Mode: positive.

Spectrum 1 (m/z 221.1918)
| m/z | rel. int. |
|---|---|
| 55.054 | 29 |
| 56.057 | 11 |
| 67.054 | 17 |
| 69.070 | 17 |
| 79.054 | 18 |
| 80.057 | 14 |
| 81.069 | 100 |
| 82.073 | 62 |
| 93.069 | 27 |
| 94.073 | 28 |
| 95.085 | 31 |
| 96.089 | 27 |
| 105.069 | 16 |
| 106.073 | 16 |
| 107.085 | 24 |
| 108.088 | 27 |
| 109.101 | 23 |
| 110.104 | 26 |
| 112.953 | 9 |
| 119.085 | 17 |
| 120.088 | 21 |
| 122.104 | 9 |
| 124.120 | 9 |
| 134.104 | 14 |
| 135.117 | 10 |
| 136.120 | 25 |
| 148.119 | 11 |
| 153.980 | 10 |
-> Small ions: 135.117 C10H15+. Retention 12.0 min.

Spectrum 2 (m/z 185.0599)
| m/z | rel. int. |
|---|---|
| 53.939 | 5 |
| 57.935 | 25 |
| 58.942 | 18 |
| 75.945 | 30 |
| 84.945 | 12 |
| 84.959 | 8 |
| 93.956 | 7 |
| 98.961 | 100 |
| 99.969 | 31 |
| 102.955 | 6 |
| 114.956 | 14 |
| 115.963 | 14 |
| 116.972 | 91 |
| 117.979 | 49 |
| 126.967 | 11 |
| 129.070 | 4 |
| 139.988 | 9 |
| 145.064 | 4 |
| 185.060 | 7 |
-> Best ion formula, uncertain: C12H9O2+. Some main peaks are unassigned, so the spectrum may be mixed. Retention 9.3 min.

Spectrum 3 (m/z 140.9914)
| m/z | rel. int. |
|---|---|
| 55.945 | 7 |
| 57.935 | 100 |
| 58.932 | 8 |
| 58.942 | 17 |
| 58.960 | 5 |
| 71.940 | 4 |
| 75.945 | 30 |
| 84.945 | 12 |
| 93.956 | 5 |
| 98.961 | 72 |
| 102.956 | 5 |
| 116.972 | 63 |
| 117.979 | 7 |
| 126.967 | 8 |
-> Likely inorganic or metal-containing ion. Retention 10.3 min.

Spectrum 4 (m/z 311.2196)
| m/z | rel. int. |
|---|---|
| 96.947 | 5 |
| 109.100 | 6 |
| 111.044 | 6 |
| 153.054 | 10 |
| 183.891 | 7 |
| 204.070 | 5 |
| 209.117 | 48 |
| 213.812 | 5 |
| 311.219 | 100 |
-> Small ions: 153.054 C8H9O3+, 111.044 C6H7O2+, 109.100 C8H13+. Retention 9.9 min.

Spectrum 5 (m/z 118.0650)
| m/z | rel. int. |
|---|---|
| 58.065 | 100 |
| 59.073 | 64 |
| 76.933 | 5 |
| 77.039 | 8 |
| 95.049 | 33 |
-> Ion formula C8H8N+; adduct and structure open. Retention 10.1 min.

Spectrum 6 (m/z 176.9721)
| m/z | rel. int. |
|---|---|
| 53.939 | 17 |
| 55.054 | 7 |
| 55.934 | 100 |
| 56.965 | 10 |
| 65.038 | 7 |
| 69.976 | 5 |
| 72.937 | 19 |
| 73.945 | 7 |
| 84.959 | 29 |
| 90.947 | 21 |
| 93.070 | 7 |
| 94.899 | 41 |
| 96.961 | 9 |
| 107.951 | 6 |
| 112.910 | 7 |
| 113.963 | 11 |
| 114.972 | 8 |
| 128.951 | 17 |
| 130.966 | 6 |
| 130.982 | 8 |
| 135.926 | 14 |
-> Likely inorganic or metal-containing ion. Retention 11.4 min.

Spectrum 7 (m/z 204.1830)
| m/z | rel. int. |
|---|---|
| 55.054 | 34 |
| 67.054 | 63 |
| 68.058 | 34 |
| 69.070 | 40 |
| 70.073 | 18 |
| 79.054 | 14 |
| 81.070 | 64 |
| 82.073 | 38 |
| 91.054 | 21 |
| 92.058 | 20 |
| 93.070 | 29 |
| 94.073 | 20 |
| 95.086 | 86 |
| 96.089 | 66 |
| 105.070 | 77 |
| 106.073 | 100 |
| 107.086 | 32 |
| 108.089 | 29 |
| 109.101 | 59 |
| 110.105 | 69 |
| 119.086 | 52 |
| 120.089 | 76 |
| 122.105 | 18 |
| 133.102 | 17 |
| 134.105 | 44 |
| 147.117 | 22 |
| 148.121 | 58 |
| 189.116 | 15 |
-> Ion formula C15H23+; adduct and structure open. What was isolated is the M+1 isotope of that ion. Retention 11.0 min.

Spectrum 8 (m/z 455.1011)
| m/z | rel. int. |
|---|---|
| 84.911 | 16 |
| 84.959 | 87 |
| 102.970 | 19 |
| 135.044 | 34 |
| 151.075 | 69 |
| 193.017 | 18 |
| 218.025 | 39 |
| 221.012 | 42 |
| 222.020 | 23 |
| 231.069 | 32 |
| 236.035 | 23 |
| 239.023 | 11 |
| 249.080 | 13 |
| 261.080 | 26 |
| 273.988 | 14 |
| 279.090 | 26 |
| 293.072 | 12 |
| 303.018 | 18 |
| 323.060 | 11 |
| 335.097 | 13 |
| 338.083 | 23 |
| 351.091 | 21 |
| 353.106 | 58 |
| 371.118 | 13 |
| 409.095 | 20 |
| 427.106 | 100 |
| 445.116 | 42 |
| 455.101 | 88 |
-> Losses from the precursor: CO to 427.106, CH2O2 to 409.095. Retention 9.5 min.

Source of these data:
Organism or sample type: Piper nigrum
Study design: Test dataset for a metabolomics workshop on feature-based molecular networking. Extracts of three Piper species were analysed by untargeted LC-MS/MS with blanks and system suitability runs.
Method: Orbitrap ID-X, LC-MS/MS
Title: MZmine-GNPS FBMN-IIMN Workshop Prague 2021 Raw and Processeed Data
